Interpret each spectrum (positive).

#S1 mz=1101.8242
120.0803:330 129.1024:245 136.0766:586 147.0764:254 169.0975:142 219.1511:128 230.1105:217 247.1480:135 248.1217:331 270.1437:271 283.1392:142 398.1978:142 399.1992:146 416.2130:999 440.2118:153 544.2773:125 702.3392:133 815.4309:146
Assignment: Low-mass fragments fit 120.0803 C8H10N+. Commonly read as 120.0803 (phenylalanine immonium), though other structures fit. It comes off at 374 s.

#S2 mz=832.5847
146.9801:151 184.0723:999[C5H15NO4P+] 185.0756:40 186.0789:33 199.0900:33 343.1870:45 479.3207:39 502.3282:81[C26H49NO6P+] 578.2697:33 627.5361:34 649.5240:183 650.4860:35 650.5363:69 650.5869:53 651.5298:47 773.5215:92 830.5695:34 832.5848:76[C48H83NO8P+ (precursor)]
Assignment: Probably PC 40:7, C48H82NO8P, as [M+H]+. (p = 0.71). It comes off at 426 s.

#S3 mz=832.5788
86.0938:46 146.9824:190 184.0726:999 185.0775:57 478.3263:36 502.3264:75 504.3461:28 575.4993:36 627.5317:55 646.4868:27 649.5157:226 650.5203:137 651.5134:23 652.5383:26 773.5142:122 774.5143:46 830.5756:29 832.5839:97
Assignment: Best ion formula, uncertain: C46H84NNaO8P+. Likely class: Glycerophospholipids. (p = 0.61). It comes off at 458 s.

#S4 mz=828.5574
86.0987:34 124.9971:28 146.9806:245[C2H5NaO4P+] 184.0718:999 185.0771:93 478.3420:45 479.3346:33 506.3535:94 526.3286:48 623.4882:27 627.5409:30 645.4872:132 646.4860:85 649.4996:102 769.4763:68[C43H71NaO8P+] 770.4718:50[C42H70NNaO8P+] 771.4770:36 773.5128:56
Assignment: Best ion formula, uncertain: C46H80NNaO8P+. Likely class: Glycerophospholipids. (p = 0.89). It comes off at 459 s.

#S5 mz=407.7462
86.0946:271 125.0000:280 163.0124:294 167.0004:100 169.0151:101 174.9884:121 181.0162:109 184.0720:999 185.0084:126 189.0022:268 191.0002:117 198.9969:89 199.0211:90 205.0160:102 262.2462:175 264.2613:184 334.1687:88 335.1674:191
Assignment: Low-mass fragments fit 86.0946 C5H12N+. It comes off at 472 s.

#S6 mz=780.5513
124.9984:17 146.9810:230[C2H5NaO4P+] 184.0723:999 185.0758:45 465.2405:11 478.3261:12 575.5003:47 576.5023:19 577.5199:28 597.4849:113 598.4885:46 599.5006:38 721.4791:66[C39H71NaO8P+] 722.4814:36 723.4922:54[C39H73NaO8P+] 724.4901:15 780.5469:77[C42H80NNaO8P+ (precursor)]
Assignment: Best ion formula, uncertain: C42H80NNaO8P+. Likely class: Glycerophospholipids. (p = 0.62). It comes off at 475 s.

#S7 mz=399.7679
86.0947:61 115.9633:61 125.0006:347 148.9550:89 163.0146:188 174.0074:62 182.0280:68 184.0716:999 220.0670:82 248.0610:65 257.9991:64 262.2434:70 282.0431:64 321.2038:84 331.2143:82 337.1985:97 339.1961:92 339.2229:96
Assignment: Low-mass fragments fit 86.0947 C5H12N+. It comes off at 498 s.

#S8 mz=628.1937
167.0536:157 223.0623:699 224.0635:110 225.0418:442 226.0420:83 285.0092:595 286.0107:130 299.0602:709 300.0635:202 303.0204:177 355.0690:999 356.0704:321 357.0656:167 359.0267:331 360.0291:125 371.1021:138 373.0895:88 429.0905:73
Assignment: Reads as siloxane background ion. (p = 0.95). It comes off at 528 s.

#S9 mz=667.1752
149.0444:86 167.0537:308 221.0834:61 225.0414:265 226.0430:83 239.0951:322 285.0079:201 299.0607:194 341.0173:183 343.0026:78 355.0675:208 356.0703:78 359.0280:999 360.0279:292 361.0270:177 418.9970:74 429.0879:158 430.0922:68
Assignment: Reads as siloxane background ion. (p = 0.95). It comes off at 556 s.

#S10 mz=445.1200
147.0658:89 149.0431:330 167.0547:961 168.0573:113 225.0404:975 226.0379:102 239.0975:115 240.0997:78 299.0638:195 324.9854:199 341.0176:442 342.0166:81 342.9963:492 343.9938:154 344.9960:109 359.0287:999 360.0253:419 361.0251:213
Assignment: Reads as siloxane background ion. (p = 0.95). It comes off at 557 s.

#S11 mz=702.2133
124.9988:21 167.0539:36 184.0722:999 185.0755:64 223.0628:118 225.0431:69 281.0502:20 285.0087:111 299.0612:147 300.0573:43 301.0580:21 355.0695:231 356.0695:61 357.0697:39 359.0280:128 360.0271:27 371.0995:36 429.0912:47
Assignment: Reads as siloxane background ion. (p = 0.95). It comes off at 558 s.

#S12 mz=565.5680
281.2953:145[C18H37N2+] 282.2781:999[C18H36NO+] 283.2819:201 284.2861:20 299.3038:180[C18H39N2O+] 300.3101:31 309.3259:143[C20H41N2+] 310.3097:909[C20H40NO+] 311.3126:184 312.3141:25 327.3374:157[C20H43N2O+] 328.3418:36 565.5670:38[C36H73N2O2+ (precursor)]
Assignment: [M+H]+ of C36H72N2O2; probably N-[2-(hexadecanoylamino)ethyl]octadecanamide, CCCCCCCCCCCCCCCCCC(=O)NCCNC(=O)CCCCCCCCCCCCCCC or a near isomer. Likely class: Fatty Acyls. (p = 0.73). It comes off at 561 s.
Possible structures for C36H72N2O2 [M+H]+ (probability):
  0.73 N-[2-(hexadecanoylamino)ethyl]octadecanamide, CCCCCCCCCCCCCCCCCC(=O)NCCNC(=O)CCCCCCCCCCCCCCC
  0.27 none of these

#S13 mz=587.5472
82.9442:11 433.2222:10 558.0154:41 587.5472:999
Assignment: The ion is C36H72N2NaO2+. Another ion of the same compound would help confirm this. It comes off at 563 s.

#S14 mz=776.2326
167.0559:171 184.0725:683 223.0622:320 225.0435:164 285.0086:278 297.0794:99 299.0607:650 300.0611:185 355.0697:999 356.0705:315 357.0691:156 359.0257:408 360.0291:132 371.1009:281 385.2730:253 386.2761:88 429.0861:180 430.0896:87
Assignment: Reads as siloxane background ion. (p = 0.95). It comes off at 582 s.

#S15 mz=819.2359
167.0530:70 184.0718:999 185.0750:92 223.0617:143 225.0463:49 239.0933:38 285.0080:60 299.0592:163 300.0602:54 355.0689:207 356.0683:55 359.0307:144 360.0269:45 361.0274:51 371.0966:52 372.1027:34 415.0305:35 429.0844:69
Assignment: Reads as siloxane background ion. A better scan would help confirm this. (p = 0.93). It comes off at 583 s.

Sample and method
Mass spectrometer: maXis
Run type: blank
Study: S aureus infection biomarkers
Tags: GNPS, Metabolomics, plasma, human
